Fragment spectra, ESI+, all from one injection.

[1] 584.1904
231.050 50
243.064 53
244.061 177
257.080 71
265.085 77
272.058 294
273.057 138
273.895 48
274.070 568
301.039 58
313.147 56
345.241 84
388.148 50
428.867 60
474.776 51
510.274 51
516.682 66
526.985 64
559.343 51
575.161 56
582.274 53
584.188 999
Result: The ion is C33H30NO9+. This scan alone may not settle the call. Retention 8.3 min.
Peak formulas, by exact mass: 584.188 = C33H30NO9+ (precursor); 274.070 = C14H12NO5+; 265.085 = C17H13O3+; 257.080 = C15H13O4+; 244.061 = C13H10NO4+; 243.064 = C14H11O4+; 231.050 = C9H11O7+

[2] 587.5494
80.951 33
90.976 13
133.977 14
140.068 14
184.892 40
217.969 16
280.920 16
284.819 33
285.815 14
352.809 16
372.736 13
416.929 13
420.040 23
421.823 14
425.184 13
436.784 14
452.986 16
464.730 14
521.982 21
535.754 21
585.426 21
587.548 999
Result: The ion is C36H72N2NaO2+. This ion alone may not settle the call. Retention 13.1 min.

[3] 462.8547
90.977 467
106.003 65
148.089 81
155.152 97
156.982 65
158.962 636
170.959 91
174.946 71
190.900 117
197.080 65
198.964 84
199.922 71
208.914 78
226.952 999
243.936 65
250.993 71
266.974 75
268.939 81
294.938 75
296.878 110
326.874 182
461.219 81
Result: Reads as inorganic or metal-containing ion. This scan alone may not settle the call. Retention 14.5 min.

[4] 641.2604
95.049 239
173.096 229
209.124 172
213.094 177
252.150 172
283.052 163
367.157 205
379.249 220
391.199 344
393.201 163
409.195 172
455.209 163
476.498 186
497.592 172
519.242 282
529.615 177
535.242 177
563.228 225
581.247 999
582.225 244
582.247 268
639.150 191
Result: Ion formula probably C35H37N4O8+. Retention 4.2 min.
Peak formulas, by exact mass: 582.225 = C33H32N3O7+; 563.228 = C33H31N4O5+; 393.201 = C20H29N2O6+; 252.150 = C16H18N3+; 209.124 = C6H17N4O4+; 173.096 = C12H13O+; 95.049 = C6H7O+

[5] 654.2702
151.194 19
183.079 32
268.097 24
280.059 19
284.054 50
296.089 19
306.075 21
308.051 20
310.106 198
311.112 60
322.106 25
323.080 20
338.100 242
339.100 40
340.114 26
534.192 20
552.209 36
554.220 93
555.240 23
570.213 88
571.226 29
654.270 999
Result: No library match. Ranked ion formulas (unconfirmed): C38H40NO9+ 0.17; C26H44N3O16+ 0.08. Retention 9.1 min.

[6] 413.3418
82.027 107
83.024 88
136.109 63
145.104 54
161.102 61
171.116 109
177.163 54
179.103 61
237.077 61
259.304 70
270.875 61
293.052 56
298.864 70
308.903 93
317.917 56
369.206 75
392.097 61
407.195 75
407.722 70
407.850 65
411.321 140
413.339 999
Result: Ion formula probably C28H45O2+. Retention 10.5 min.

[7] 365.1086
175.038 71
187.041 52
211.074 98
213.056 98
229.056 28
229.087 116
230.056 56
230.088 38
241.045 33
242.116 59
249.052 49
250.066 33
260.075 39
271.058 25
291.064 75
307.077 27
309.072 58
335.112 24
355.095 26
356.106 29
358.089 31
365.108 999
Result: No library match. Ranked ion formulas (unconfirmed): C15H17N4O7+ 0.18. Retention 5.5 min.

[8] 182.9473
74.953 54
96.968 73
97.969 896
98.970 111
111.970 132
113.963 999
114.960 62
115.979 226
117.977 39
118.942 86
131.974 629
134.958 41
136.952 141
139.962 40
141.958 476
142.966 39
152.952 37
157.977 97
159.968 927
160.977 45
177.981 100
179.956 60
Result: Reads as inorganic or metal-containing ion. Retention 15.0 min.

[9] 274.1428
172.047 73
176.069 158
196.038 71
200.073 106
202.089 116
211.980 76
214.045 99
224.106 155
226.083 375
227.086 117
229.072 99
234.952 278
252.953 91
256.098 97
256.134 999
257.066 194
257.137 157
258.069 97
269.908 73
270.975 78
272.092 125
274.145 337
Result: The ion is C16H20NO3+. This scan alone may not settle the call. Retention 4.4 min.

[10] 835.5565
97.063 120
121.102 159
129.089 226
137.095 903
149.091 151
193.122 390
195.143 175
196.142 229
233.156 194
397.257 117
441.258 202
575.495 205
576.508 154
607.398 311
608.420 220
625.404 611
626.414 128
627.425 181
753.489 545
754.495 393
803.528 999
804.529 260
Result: Ion formula probably C47H79O12+. Retention 11.1 min.
Peak formulas, by exact mass: 803.528 = C46H75O11+; 753.489 = C45H69O9+; 441.258 = C34H33+; 397.257 = C22H37O6+; 193.122 = C12H17O2+; 137.095 = C9H13O+; 129.089 = C7H13O2+; 121.102 = C9H13+

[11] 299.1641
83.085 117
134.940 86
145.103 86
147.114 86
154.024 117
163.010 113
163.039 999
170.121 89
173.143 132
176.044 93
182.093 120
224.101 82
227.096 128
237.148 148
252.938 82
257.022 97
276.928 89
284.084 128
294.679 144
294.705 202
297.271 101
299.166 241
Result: Ion formula probably C19H23O3+. Retention 8.3 min.
Peak formulas, by exact mass: 299.166 = C19H23O3+ (precursor); 163.039 = C9H7O3+; 83.085 = C6H11+

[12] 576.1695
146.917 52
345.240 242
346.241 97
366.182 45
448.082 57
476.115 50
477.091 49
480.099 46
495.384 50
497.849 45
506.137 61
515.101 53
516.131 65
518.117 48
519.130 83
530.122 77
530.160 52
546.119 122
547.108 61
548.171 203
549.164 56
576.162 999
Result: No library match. Formula: undetermined. Losses from the precursor: CO to 548.171, CH2O2 to 530.160. Retention 8.4 min.

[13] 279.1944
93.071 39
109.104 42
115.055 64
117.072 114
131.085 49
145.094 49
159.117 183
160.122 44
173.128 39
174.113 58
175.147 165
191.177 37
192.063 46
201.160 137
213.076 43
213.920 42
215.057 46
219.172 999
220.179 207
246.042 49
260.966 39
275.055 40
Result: Ion formula probably C17H27O3+. Retention 4.0 min.
Peak formulas, by exact mass: 219.172 = C15H23O+; 175.147 = C13H19+; 159.117 = C12H15+; 131.085 = C10H11+; 115.055 = C9H7+

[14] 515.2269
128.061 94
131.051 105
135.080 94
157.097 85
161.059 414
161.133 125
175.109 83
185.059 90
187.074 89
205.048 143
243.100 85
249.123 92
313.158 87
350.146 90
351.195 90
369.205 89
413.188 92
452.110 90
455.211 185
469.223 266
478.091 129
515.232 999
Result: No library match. Formula: undetermined. Losses from the precursor: CH2O2 to 469.223. Low-mass fragments fit 161.133 C12H17+. Retention 5.2 min.

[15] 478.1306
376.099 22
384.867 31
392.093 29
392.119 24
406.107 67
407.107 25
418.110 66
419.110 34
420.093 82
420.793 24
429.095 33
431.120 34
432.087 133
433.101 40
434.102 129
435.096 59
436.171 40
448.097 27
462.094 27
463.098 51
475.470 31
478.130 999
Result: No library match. Formula: undetermined. Losses from the precursor: C2H6O to 432.087, C2H4O2 to 418.110. Retention 5.0 min.

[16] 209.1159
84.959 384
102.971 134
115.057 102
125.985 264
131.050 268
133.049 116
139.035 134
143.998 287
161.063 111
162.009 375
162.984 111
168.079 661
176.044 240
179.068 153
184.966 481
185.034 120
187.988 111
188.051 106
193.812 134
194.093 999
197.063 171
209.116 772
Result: The ion is C12H17O3+. This scan alone may not settle the call. Some main peaks are unassigned, so the spectrum may be mixed. Retention 5.2 min.

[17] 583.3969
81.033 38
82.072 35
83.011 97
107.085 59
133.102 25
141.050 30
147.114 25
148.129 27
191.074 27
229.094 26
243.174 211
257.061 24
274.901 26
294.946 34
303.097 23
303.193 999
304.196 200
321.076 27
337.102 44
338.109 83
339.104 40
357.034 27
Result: The ion is C34H56NaO6+. This scan alone may not settle the call. Retention 6.2 min.
Peak formulas, by exact mass: 107.085 = C8H11+

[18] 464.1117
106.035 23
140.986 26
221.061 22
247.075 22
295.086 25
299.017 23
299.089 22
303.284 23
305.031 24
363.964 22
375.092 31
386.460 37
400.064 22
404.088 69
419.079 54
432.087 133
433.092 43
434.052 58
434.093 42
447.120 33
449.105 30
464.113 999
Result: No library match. Formula: undetermined. Losses from the precursor: CH4O to 432.087, C2H4O2 to 404.088. Retention 4.6 min.

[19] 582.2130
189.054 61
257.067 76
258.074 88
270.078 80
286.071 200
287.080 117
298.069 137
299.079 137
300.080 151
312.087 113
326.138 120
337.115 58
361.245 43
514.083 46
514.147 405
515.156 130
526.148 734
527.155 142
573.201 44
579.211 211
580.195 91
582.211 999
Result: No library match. Ranked ion formulas (unconfirmed): C34H32NO8+ 0.12. Losses from the precursor: C4H8 to 526.148, C5H8 to 514.147. Retention 8.5 min.

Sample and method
Species: Citrus sinensis
MS platform: maXis 4G
Preparation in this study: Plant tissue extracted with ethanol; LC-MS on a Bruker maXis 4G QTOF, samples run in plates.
Hlb disease rating: 3
Strain: Parson Brown
Genotype: rootstock: Sour Orange
Health: Sick
Material: Roots
Data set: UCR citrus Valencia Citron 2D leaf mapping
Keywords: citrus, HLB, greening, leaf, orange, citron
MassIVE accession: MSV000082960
